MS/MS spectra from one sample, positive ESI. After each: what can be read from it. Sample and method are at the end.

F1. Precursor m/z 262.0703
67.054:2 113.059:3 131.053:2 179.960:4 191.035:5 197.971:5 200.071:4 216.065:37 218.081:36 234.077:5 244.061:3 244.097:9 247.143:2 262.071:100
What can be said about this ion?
Ion C13H12NO5+, likely [M+H]+ of C13H11NO5; structure open. It comes off at 2.6 min.
Assigned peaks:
  67.054: C5H7+
  200.071: C12H10NO2+ loss of CH2O3
  216.065: C12H10NO3+ loss of CH2O2
  218.081: C12H12NO3+ loss of CO2
  234.077: C12H12NO4+ loss of CO
  244.061: C13H10NO4+ loss of H2O
  262.071: precursor

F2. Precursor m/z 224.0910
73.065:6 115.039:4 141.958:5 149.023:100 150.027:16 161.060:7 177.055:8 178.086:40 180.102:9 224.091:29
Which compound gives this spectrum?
Ion C11H14NO4+, likely [M+H]+ of C11H13NO4; structure open. It comes off at 2.6 min.
Assigned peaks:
  73.065: C4H9O+
  115.039: C5H7O3+
  149.023: C8H5O3+ loss of C3H9NO
  161.060: C10H9O2+ loss of CH5NO2
  177.055: C10H9O3+ loss of CH5NO
  178.086: C10H12NO2+ loss of CH2O2
  180.102: C10H14NO2+ loss of CO2
  224.091: precursor

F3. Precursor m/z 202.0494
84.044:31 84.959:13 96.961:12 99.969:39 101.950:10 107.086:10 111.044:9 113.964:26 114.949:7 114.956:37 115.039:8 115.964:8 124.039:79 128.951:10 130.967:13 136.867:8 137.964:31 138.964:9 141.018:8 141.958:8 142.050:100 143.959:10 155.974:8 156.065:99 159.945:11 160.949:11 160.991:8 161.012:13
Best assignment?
Small ions: 124.039 C6H6NO2+, 111.044 C6H7O2+. It comes off at 2.7 min.

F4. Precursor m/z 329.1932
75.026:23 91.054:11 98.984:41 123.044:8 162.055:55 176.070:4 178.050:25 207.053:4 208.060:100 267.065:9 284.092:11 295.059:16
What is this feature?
Small ions: 123.044 C7H7O2+, 91.054 C7H7+. It comes off at 2.7 min.

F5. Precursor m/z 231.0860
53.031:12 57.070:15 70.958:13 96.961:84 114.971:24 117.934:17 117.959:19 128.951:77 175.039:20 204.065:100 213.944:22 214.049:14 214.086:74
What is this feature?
Best ion formula, uncertain: C10H15O6+. This ion alone may not settle the call. Some main peaks are unassigned, so the spectrum may be mixed. It comes off at 2.8 min.

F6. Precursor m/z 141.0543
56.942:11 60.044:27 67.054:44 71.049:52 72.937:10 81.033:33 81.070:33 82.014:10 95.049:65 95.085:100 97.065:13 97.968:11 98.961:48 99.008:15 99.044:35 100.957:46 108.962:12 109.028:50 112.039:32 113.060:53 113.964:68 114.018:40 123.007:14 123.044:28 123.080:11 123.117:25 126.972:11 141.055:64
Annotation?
Ion C7H9O3+, likely [M+H]+ of C7H8O3; structure open. It comes off at 2.8 min.

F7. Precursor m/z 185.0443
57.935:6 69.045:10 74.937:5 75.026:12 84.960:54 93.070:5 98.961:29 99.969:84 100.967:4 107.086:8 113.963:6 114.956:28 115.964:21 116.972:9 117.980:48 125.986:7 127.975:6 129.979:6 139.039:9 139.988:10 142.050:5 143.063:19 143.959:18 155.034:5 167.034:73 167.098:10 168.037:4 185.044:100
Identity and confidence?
Ion C8H9O5+, likely [M+H]+ of C8H8O5; structure open. Some main peaks are unassigned, so the spectrum may be mixed. It comes off at 2.8 min.

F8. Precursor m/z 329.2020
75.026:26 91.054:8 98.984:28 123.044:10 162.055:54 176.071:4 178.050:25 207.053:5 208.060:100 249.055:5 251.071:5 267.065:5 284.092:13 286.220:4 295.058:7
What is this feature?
Small ions: 123.044 C7H7O2+, 91.054 C7H7+. It comes off at 2.8 min.

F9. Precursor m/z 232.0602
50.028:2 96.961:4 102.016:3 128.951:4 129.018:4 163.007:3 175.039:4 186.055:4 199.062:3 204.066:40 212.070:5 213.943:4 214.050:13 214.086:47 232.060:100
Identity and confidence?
Ion C12H10NO4+, likely [M+H]+ of C12H9NO4; structure open. It comes off at 2.8 min.
Assigned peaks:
  129.018: C5H5O4+
  175.039: C10H7O3+ loss of C2H3NO
  186.055: C11H8NO2+ loss of CH2O2
  204.066: C11H10NO3+ loss of CO
  214.050: C12H8NO3+ loss of H2O
  232.060: precursor

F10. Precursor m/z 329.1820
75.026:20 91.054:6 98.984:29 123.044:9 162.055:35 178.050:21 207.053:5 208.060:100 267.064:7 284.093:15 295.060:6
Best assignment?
Small ions: 123.044 C7H7O2+, 91.054 C7H7+. It comes off at 2.8 min.

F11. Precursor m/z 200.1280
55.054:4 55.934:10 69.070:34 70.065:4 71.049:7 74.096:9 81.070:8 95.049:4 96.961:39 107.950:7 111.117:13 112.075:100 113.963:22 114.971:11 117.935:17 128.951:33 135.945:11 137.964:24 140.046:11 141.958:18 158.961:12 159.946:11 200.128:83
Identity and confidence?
Ion C10H18NO3+, likely [M+H]+ of C10H17NO3; structure open. It comes off at 2.9 min.

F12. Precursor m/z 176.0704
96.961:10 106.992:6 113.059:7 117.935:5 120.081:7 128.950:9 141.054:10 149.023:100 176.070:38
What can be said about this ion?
Best ion formula, uncertain: C10H10NO2+. Some main peaks are unassigned, so the spectrum may be mixed. It comes off at 2.9 min.

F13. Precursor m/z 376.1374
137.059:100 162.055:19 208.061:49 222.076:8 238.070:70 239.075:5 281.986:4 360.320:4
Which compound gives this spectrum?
Ion C19H22NO7+, likely [M+H]+ of C19H21NO7; structure open. It comes off at 2.9 min.
Assigned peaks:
  137.059: C8H9O2+
  162.055: C9H8NO2+
  208.061: C10H10NO4+
  222.076: C11H12NO4+
  238.070: C11H12NO5+

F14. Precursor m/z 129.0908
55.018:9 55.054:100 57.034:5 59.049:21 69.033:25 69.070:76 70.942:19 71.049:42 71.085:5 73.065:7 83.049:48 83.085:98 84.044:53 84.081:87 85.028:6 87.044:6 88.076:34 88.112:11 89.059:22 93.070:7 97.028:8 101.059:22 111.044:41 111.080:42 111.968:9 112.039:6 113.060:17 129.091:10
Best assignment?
Neutral losses: H2O to 111.080, CH2O2 to 83.085, C2H6O to 83.049, C2H4O2 to 69.070. Small ions: 113.060 C6H9O2+, 89.059 C4H9O2+, 88.076 C4H10NO+, 87.044 C4H7O2+, 85.028 C4H5O2+, 84.081 C5H10N+, 84.044 C4H6NO+, 83.085 C6H11+, 83.049 C5H7O+, 73.065 C4H9O+, 71.085 C5H11+, 71.049 C4H7O+, 69.070 C5H9+, 69.033 C4H5O+, 59.049 C3H7O+, 57.034 C3H5O+, 55.054 C4H7+, 55.018 C3H3O+. It comes off at 2.9 min.

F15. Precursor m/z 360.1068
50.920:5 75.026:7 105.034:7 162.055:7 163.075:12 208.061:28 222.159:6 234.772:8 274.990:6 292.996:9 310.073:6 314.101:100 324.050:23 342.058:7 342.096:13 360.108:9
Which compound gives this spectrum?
Best ion formula, uncertain: C18H18NO7+. It comes off at 3.0 min.
Assigned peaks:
  105.034: C7H5O+
  162.055: C9H8NO2+
  163.075: C10H11O2+
  208.061: C10H10NO4+
  314.101: C17H16NO5+ loss of CH2O2
  342.096: C18H16NO6+ loss of H2O
  360.108: precursor

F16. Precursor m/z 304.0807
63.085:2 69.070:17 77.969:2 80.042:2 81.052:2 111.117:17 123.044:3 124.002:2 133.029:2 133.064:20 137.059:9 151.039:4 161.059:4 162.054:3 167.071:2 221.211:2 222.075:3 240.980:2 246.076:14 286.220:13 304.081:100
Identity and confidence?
Small ions: 69.070 C5H9+. It comes off at 3.0 min.

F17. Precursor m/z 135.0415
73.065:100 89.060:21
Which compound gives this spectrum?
The ion is C6H8NaO2+. This ion alone may not settle the call. Some main peaks are unassigned, so the spectrum may be mixed. It comes off at 3.1 min.

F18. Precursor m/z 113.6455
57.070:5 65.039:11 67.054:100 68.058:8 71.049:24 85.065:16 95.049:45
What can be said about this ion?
No annotation. It comes off at 3.1 min.

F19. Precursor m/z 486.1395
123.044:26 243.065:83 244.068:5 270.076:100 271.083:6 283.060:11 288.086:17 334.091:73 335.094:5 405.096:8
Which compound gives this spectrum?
Ion C24H24NO10+, likely [M+H]+ of C24H23NO10; structure open. It comes off at 3.1 min.
Assigned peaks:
  123.044: C7H7O2+
  243.065: C14H11O4+
  270.076: C15H12NO4+
  283.060: C16H11O5+
  288.086: C15H14NO5+
  334.091: C16H16NO7+
  405.096: C23H17O7+ loss of CH7NO3

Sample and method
Organisms in the study include: Aspergillaceae sp., Meruliaceae sp.
MS platform: Q Exactive Plus
Sample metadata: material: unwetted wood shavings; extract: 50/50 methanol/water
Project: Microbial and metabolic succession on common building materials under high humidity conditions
